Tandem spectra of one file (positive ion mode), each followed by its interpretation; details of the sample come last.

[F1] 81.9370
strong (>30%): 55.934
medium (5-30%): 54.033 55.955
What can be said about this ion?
Reads as inorganic or metal-containing ion. Confidence 0.80. Observed at 0.3 min.

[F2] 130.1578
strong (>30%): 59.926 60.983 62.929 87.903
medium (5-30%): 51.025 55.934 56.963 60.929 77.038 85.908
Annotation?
Tentative composition C8H20N+. This scan alone may not settle the call. Much of the strong signal is not assigned to this ion. Observed at 0.3 min.

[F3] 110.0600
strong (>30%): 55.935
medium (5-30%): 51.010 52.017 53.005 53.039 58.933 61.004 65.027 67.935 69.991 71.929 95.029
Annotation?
The ion is C6H8NO+. This scan alone may not settle the call. Much of the strong signal is not assigned to this ion. Observed at 0.4 min.

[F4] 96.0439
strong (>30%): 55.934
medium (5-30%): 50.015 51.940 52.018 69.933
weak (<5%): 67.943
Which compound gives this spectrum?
Tentative composition C5H6NO+. Much of the strong signal is not assigned to this ion. Observed at 0.5 min.

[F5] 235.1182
strong (>30%): 54.034 [C3H4N+] 56.049 [C3H6N+] 70.065 [C4H8N+] 81.045 [C4H5N2+] 82.051 83.059 [C4H7N2+]
medium (5-30%): 52.017 [C3H2N+] 53.035 55.042 55.054 [C4H7+] 55.930 58.028 [C2H4NO+] 66.033 [C4H4N+] 77.040 93.044 [C5H5N2+] 97.037 104.055 110.070 [C5H8N3+] 113.036 118.064 [C8H8N+] 120.054 [C6H6N3+] 124.052 146.079
weak (<5%): 55.030 [C2H3N2+] 72.080 [C4H10N+] 106.060 142.054 145.072 [C4H9N4O2+ loss of C7H6]
What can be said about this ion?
Tentatively Cyclo(his-pro), O=C1C(Cc2cnc[nH]2)N=C(O)C2CCCN12 or a related isomer (C11H14N4O2, [M+H]+). Likely class: Carboxylic acids and derivatives. Confidence 0.67. Observed at 0.5 min.
Candidates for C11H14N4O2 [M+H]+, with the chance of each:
  0.35 Cyclo(his-pro), O=C1C(Cc2cnc[nH]2)N=C(O)C2CCCN12
  0.65 other

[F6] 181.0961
strong (>30%): 56.054 70.065 [C4H8N+]
medium (5-30%): 53.038 [C4H5+] 55.937 56.012 [C2H2NO+] 65.039 [C5H5+] 68.049 [C4H6N+] 78.035 [C5H4N+] 152.056
Which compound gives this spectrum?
Tentative composition C9H13N2O2+. Confidence 0.78. Observed at 0.6 min.

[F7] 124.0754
strong (>30%): 50.013 51.021 [C4H3+ loss of C3H7NO] 52.016 53.038 [C4H5+ loss of C3H5NO] 57.933
medium (5-30%): 52.029 53.003 [C3HO+ loss of C4H9N] 55.018 [C3H3O+ loss of C4H7N] 63.025 65.041 80.047 81.051 93.056
weak (<5%): 67.934
Annotation?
Likely formula C7H9NO ([M+H]+, ion C7H10NO+). This scan alone may not settle the call. Confidence 0.92. Observed at 0.6 min.
Candidates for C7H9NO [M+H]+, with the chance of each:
  0.06 2-Amino-4-methylphenol, Cc1ccc(O)c(N)c1
  0.05 4-amino-2-methylphenol, Cc1cc(N)ccc1O
  0.89 other

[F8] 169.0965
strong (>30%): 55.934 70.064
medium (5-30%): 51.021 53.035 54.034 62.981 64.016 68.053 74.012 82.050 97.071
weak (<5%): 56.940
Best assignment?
Likely formula C8H12N2O2 ([M+H]+, ion C8H13N2O2+). Much of the strong signal is not assigned to this ion. Observed at 0.6 min.

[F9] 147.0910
strong (>30%): 51.023 [C4H3+ loss of C5H8N2]
medium (5-30%): 50.014 51.011 52.017 52.031 53.012 [C2HN2+ loss of C7H10] 53.038 [C4H5+ loss of C5H6N2] 63.021 [C5H3+ loss of C4H8N2] 65.038 [C5H5+ loss of C4H6N2] 65.964 66.038 67.042 74.014 77.039 [C6H5+ loss of C3H6N2] 78.033 [C5H4N+ loss of C4H7N] 78.044 79.039 80.048 83.994 90.033 [C6H4N+ loss of C3H7N] 93.051 104.049 [C7H6N+ loss of C2H5N] 133.080
weak (<5%): 66.048 68.978 116.045 117.058 145.078
Best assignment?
Tentatively Dimethylbenzimidazole, Cc1cc2nc[nH]c2cc1C (C9H10N2, [M+H]+). Confidence 0.50. Observed at 0.7 min.
Candidates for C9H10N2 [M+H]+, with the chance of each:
  0.50 Dimethylbenzimidazole, Cc1cc2nc[nH]c2cc1C
  0.06 1,3-Dimethylpyrrolo[1,2-a]pyrazine, Cc1cn2cccc2c(C)n1
  0.05 3,4-Dimethylpyrrolo[1,2-a]pyrazine, Cc1ncc2cccn2c1C
  0.39 other

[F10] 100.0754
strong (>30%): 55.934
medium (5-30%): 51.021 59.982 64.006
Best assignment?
Tentative composition C5H10NO+. Much of the strong signal is not assigned to this ion. Observed at 0.7 min.

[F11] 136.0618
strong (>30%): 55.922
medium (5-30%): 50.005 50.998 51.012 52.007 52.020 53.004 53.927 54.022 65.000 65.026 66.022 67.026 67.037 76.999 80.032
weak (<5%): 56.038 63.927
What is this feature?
Tentative composition C5H6N5+. This scan alone may not settle the call. Much of the strong signal is not assigned to this ion. Observed at 0.8 min.

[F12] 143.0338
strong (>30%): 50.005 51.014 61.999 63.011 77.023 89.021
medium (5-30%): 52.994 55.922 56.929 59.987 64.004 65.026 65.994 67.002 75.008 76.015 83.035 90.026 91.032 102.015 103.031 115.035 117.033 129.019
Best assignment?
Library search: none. No formula scored well. Fragments with one fitting formula: 77.023 C2H5O3+, 75.008 C2H3O3+. Observed at 0.8 min.

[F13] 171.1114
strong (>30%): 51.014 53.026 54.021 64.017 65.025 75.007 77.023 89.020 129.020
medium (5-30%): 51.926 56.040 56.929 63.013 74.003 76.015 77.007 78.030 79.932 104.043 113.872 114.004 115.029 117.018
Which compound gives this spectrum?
Tentative composition C8H15N2O2+. This scan alone may not settle the call. Much of the strong signal is not assigned to this ion. Observed at 0.8 min.

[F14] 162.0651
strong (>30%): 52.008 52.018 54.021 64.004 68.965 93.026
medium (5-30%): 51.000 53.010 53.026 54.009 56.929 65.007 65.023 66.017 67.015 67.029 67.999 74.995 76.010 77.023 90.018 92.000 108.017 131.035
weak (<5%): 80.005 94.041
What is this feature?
The ion is C8H8N3O+. This scan alone may not settle the call. Much of the strong signal is not assigned to this ion. Observed at 0.8 min.

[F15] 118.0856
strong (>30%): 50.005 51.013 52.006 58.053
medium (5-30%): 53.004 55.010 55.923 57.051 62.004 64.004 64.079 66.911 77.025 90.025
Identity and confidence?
Tentative composition C5H12NO2+. This scan alone may not settle the call. Much of the strong signal is not assigned to this ion. Observed at 0.8 min.

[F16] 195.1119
strong (>30%): 53.038 [C4H5+] 68.050 [C4H6N+] 70.065 [C4H8N+]
medium (5-30%): 51.020 53.996 [C2NO+] 54.035 [C3H4N+] 56.942 60.001 64.017 [C4H2N+] 65.036 65.961 67.040 67.051 69.056 71.070 79.043 80.048 [C5H6N+] 89.035 [C2H5N2O2+] 94.066 [C6H8N+] 96.058 105.061 115.055 [C9H7+ loss of CH8N2O2] 154.055
weak (<5%): 56.048 [C3H6N+] 98.909
Identity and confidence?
Tentatively O=C1C2CCCN2C(=O)C2CCCN12 or a related isomer (C10H14N2O2, [M+H]+). Confidence 0.68. Observed at 0.8 min.
Candidates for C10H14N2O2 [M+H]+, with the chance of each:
  0.68 O=C1C2CCCN2C(=O)C2CCCN12
  0.05 C=CCC1NC(=O)C2CCCN2C1=O
  0.27 other

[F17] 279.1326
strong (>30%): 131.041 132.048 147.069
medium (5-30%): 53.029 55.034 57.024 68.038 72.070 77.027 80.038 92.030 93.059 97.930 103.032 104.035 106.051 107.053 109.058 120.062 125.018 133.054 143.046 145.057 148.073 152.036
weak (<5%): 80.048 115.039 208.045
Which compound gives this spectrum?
The ion is C14H19N2O4+. This scan alone may not settle the call. Much of the strong signal is not assigned to this ion. Observed at 0.9 min.

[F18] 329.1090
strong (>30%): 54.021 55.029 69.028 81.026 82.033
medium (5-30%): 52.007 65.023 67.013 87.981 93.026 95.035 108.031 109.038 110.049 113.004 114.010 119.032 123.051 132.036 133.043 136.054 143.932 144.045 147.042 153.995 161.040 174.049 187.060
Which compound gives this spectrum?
Tentative composition C15H18N2NaO5+. This ion alone may not settle the call. Much of the strong signal is not assigned to this ion. Observed at 0.9 min.

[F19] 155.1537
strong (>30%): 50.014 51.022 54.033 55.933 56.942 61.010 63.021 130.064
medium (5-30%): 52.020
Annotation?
The ion is C9H19N2+. This scan alone may not settle the call. Much of the strong signal is not assigned to this ion. Observed at 1.0 min.

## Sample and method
Organism or sample type: Antarctic bacteria
Instrument: Agilent QTOF
Study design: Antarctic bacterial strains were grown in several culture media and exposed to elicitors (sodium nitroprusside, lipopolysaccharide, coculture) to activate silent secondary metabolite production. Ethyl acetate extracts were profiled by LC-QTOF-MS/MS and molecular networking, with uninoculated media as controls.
Sample metadata: treatment: sodium nitroprusside (SNP); medium: YES
Data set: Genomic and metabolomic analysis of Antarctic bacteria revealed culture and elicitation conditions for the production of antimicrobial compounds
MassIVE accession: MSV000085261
